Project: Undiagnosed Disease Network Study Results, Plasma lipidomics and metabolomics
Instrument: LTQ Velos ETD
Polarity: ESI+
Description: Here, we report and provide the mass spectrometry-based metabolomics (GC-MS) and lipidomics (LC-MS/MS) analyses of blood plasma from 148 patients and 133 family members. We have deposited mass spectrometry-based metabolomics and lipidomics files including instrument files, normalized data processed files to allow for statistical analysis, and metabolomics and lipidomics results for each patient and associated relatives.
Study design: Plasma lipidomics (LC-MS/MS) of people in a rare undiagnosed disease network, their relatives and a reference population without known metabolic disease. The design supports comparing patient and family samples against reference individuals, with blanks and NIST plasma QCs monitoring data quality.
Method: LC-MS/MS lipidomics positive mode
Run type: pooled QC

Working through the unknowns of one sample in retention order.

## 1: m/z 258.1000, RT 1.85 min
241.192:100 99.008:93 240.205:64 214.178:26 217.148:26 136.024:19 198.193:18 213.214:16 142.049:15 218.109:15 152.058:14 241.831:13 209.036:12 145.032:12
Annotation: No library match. No formula scored well.

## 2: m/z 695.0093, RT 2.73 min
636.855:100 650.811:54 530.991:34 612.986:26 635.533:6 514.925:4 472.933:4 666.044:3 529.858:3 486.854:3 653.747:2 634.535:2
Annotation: Reads as inorganic or metal-containing ion. (p = 0.65)

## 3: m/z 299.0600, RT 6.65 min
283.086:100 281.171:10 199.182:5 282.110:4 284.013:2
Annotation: Ion formula probably C12H16N2O3PS+. Some main peaks are unassigned, so the spectrum may be mixed.

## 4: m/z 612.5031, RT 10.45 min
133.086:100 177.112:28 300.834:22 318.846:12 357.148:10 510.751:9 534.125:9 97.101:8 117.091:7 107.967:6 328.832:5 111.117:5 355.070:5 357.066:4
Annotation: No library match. No formula scored well. Small ions: 133.086 C6H13O3+, 117.091 C6H13O2+, 97.101 C7H13+.

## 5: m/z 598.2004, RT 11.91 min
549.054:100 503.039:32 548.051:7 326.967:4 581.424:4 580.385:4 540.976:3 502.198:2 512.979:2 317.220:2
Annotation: Reads as siloxane background ion. This scan alone may not settle the call. (p = 0.93)
